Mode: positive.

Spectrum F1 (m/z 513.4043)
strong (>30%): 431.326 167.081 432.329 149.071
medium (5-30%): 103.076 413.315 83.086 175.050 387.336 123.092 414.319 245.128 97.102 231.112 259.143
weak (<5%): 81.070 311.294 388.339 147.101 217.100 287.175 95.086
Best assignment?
Best ion formula, uncertain: C32H53N2O3+. (p = 0.60). Retention time: 8.6 min.
Peaks: 431.326 C26H43N2O3+ loss of C6H10; 413.315 C26H41N2O2+; 387.336 C25H43N2O+; 311.294 C20H39O2+; 259.143 C15H19N2O2+; 245.128 C14H17N2O2+; 231.112 C13H15N2O2+; 175.050 C9H7N2O2+; 167.081 C8H11N2O2+; 149.071 C8H9N2O+; 147.101 C7H15O3+; 123.092 C7H11N2+; 103.076 C5H11O2+; 97.102 C7H13+; 83.086 C6H11+; 81.070 C6H9+

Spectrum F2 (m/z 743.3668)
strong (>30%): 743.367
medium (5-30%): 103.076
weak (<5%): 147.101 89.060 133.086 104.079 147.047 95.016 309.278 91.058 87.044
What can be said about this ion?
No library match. Formula candidates: C37H59O13S+ 0.32. Low-mass fragments fit 89.060 C4H9O2+. Commonly read as 89.060 (polyethylene glycol unit), though other structures fit. Retention time: 8.5 min.

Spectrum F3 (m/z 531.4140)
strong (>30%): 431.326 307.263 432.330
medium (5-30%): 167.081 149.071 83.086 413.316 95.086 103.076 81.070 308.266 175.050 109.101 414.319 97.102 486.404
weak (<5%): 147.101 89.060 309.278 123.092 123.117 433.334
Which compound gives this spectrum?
C32H55N2O4+; most likely C32H54N2O4 as [M+H]+. No structure assigned. (p = 0.86). Retention time: 8.4 min.
Peaks: 431.326 C26H43N2O3+; 413.316 C26H41N2O2+; 307.263 C20H35O2+; 175.050 C9H7N2O2+; 167.081 C8H11N2O2+; 149.071 C8H9N2O+; 109.101 C8H13+; 103.076 C5H11O2+; 97.102 C7H13+; 95.086 C7H11+; 83.086 C6H11+; 81.070 C6H9+

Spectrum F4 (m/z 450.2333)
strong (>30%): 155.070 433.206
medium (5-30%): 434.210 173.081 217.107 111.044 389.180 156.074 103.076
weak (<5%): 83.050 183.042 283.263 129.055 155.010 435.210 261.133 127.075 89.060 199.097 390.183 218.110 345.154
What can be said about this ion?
[M+NH4]+ of C20H32O10, probably 1,4,7,14,17,20-hexaoxacyclohexacosane-8,13,21,26-tetrone, O=C1CCCCC(=O)OCCOCCOC(=O)CCCCC(=O)OCCOCCO1. Likely class: Carboxylic acids and derivatives. (p = 0.74). Retention time: 8.3 min.
Peaks: 433.206 C20H33O10+ loss of NH3; 389.180 C18H29O9+ loss of C2H7NO; 217.107 C10H17O5+; 173.081 C8H13O4+; 111.044 C6H7O2+; 103.076 C5H11O2+
Possible structures for C20H32O10 [M+NH4]+ (probability): 1,4,7,14,17,20-hexaoxacyclohexacosane-8,13,21,26-tetrone, O=C1CCCCC(=O)OCCOCCOC(=O)CCCCC(=O)OCCOCCO1 0.74; something else 0.26

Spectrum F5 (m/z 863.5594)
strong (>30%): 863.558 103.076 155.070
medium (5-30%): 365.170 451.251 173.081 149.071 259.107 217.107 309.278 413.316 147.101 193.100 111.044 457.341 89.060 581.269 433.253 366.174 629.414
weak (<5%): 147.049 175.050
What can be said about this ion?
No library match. No confident formula. Low-mass fragments fit 89.060 C4H9O2+. Retention time: 8.3 min.

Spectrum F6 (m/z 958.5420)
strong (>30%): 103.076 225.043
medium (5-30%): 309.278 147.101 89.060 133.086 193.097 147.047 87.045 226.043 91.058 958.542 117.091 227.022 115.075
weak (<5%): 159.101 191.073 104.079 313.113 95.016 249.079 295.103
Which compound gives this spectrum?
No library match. No confident formula. Low-mass fragments fit 89.060 C4H9O2+, 87.045 C4H7O2+. Commonly read as 89.060 (polyethylene glycol unit), though other structures fit. Retention time: 8.3 min.

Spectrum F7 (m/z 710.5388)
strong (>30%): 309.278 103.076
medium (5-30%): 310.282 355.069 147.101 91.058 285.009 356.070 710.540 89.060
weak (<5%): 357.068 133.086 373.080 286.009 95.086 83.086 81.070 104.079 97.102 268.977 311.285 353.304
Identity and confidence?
Best ion formula, uncertain: C37H76NO11+. (p = 0.74). Retention time: 8.7 min.
Peaks: 710.540 precursor; 309.278 C20H37O2+; 147.101 C7H15O3+; 103.076 C5H11O2+
Possible structures for C37H72O11 [M+NH4]+ (probability): CCCCCCCCC=CCCCCCCCC(=O)OCCOCCOCCOCCOCCOCCOCCOCCOCCOC (in silico) 0.13; something else 0.87

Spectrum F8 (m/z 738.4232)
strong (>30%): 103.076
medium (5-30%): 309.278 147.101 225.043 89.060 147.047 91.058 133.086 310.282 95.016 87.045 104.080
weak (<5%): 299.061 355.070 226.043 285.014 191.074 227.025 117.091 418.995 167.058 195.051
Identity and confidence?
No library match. No confident formula. Low-mass fragments fit 89.060 C4H9O2+, 87.045 C4H7O2+. Retention time: 8.7 min.

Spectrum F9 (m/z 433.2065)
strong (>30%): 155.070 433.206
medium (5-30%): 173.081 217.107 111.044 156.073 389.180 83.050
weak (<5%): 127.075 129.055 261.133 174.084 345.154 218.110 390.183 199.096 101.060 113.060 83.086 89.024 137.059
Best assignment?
[M+H]+ of C20H32O10; best candidate, uncertain: 1,4,7,14,17,20-hexaoxacyclohexacosane-8,13,21,26-tetrone, O=C1CCCCC(=O)OCCOCCOC(=O)CCCCC(=O)OCCOCCO1. Likely class: Carboxylic acids and derivatives. (p = 0.67). Retention time: 8.5 min.
Peaks: 433.206 precursor; 389.180 C18H29O9+ loss of C2H4O; 217.107 C10H17O5+; 173.081 C8H13O4+; 129.055 C6H9O3+; 127.075 C7H11O2+; 111.044 C6H7O2+; 83.050 C5H7O+
Possible structures for C20H32O10 [M+H]+ (probability): 1,4,7,14,17,20-hexaoxacyclohexacosane-8,13,21,26-tetrone, O=C1CCCCC(=O)OCCOCCOC(=O)CCCCC(=O)OCCOCCO1 0.67; something else 0.33

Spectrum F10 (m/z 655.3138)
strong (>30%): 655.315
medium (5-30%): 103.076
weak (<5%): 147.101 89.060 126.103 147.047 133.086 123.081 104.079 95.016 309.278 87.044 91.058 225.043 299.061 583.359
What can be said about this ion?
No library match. Formula candidates: C33H51O11S+ 0.15. Low-mass fragments fit 126.103 C6H12N3+, 89.060 C4H9O2+, 87.044 C4H7O2+. Commonly read as 89.060 (polyethylene glycol unit), though other structures fit. Retention time: 8.7 min.

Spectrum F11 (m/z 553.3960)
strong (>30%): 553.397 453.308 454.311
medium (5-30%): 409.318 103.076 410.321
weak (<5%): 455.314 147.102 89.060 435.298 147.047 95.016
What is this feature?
C32H54N2NaO4+; most likely C32H54N2O4 as [M+Na]+. No structure assigned. Another ion of the same compound would help confirm this. (p = 0.84). Retention time: 8.6 min.
Peaks: 553.397 precursor; 453.308 C26H42N2NaO3+; 409.318 C25H42N2NaO+; 103.076 C5H11O2+

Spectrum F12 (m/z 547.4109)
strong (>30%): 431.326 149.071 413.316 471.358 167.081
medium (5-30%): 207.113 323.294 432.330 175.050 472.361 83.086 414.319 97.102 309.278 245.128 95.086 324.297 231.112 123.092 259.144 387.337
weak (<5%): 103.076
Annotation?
Best ion formula, uncertain: C32H55N2O5+. (p = 0.85). Retention time: 8.4 min.
Peaks: 471.358 C29H47N2O3+ loss of C3H8O2; 431.326 C26H43N2O3+; 413.316 C26H41N2O2+; 387.337 C25H43N2O+; 323.294 C21H39O2+; 309.278 C20H37O2+; 259.144 C15H19N2O2+; 245.128 C14H17N2O2+; 231.112 C13H15N2O2+; 207.113 C11H15N2O2+; 175.050 C9H7N2O2+; 167.081 C8H11N2O2+; 149.071 C8H9N2O+; 123.092 C7H11N2+; 103.076 C5H11O2+; 97.102 C7H13+; 95.086 C7H11+; 83.086 C6H11+

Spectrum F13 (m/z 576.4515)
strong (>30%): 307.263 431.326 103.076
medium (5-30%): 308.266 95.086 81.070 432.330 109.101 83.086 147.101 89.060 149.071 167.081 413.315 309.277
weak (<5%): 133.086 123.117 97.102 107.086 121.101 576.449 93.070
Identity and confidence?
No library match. No confident formula. Low-mass fragments fit 109.101 C8H13+, 95.086 C7H11+, 89.060 C4H9O2+, 83.086 C6H11+, 81.070 C6H9+. Retention time: 8.4 min.

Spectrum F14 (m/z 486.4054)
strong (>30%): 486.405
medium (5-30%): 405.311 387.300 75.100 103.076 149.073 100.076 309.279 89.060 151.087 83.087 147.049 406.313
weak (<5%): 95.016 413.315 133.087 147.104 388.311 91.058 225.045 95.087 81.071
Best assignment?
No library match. No confident formula. Low-mass fragments fit 100.076 C5H10NO+, 95.087 C7H11+, 89.060 C4H9O2+, 81.071 C6H9+. Commonly read as 89.060 (polyethylene glycol unit), though other structures fit. Retention time: 8.4 min.

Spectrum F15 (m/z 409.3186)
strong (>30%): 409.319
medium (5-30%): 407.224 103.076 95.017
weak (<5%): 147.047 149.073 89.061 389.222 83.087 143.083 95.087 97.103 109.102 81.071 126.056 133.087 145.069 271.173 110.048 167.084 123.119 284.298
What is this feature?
Ion formula C25H42N2NaO+; adduct and structure open. Another ion of the same compound would help confirm this. Retention time: 8.3 min.

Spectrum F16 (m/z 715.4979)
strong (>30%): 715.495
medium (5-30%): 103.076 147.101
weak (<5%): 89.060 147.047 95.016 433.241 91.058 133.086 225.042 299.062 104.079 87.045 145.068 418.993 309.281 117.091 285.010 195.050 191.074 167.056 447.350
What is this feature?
Best ion formula, uncertain: C37H72NaO11+. (p = 0.59). Retention time: 8.7 min.
Peaks: 715.495 precursor; 433.241 C19H38NaO9+; 299.062 C9H15O11+; 147.101 C7H15O3+; 103.076 C5H11O2+; 87.045 C4H7O2+
Possible structures for C37H72O11 [M+Na]+ (probability): CCCCCCCCC=CCCCCCCCC(=O)OCCOCCOCCOCCOCCOCCOCCOCCOCCOC (in silico) 0.15; something else 0.85

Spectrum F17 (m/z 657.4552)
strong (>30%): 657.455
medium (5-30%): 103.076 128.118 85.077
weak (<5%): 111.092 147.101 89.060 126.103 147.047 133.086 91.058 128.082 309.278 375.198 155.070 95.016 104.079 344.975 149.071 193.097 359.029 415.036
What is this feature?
[M+Na]+ of C34H66O10; a weak lead is CCCCCCCCC=CCCCCCCCC(=O)OCCOCCOCCOCCOCCOCCOCCOCCO or something close to it. Likely class: Fatty Acyls. Another ion of the same compound would help confirm this. (p = 0.53). Retention time: 8.3 min.
Peaks: 657.455 precursor; 375.198 C16H32NaO8+; 147.101 C7H15O3+; 103.076 C5H11O2+

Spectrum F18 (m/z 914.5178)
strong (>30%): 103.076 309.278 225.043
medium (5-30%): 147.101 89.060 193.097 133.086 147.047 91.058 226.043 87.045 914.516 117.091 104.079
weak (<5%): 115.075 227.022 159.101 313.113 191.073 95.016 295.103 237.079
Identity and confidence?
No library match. No confident formula. Low-mass fragments fit 89.060 C4H9O2+, 87.045 C4H7O2+. Commonly read as 89.060 (polyethylene glycol unit), though other structures fit. Retention time: 8.4 min.

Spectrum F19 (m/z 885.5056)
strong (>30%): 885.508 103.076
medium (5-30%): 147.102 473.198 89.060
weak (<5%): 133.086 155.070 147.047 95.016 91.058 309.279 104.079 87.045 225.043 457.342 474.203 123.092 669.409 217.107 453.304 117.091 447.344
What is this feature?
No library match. No confident formula. Low-mass fragments fit 89.060 C4H9O2+, 87.045 C4H7O2+. Retention time: 8.3 min.

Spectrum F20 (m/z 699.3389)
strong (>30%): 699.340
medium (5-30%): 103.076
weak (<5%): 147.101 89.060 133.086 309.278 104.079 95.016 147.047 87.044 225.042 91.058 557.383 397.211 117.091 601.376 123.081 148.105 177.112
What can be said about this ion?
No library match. Formula candidates: C35H55O12S+ 0.25; C33H56NaO12S+ 0.19. Low-mass fragments fit 89.060 C4H9O2+, 87.044 C4H7O2+. Retention time: 8.6 min.

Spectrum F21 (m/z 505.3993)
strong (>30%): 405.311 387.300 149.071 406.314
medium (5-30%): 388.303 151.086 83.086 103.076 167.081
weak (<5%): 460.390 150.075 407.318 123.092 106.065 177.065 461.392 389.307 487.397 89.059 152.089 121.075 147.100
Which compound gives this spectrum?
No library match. Formula candidates: C30H53N2O4+ 0.65. If C30H53N2O4+: peaks explained: 405.311 C24H41N2O3+, 387.300 C24H39N2O2+, 167.081 C8H11N2O2+, 151.086 C8H11N2O+, 149.071 C8H9N2O+, 103.076 C5H11O2+, 83.086 C6H11+. Retention time: 8.5 min.

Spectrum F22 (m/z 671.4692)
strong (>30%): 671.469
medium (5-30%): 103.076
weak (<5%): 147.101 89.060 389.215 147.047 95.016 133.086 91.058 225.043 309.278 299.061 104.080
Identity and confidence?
Best ion formula, uncertain: C35H68NaO10+. (p = 0.59). Retention time: 8.8 min.
Peaks: 671.469 precursor; 389.215 C17H34NaO8+; 309.278 C18H38NaO2+; 147.101 C7H15O3+; 103.076 C5H11O2+
Possible structures for C35H68O10 [M+Na]+ (probability): CCCCCCCCC=CCCCCCCCC(=O)OCCOCCOCCOCCOCCOCCOCCOCCOC (in silico) 0.15; something else 0.85

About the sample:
Organism: Homo sapiens
Mass spectrometer: Q Exactive
Preparation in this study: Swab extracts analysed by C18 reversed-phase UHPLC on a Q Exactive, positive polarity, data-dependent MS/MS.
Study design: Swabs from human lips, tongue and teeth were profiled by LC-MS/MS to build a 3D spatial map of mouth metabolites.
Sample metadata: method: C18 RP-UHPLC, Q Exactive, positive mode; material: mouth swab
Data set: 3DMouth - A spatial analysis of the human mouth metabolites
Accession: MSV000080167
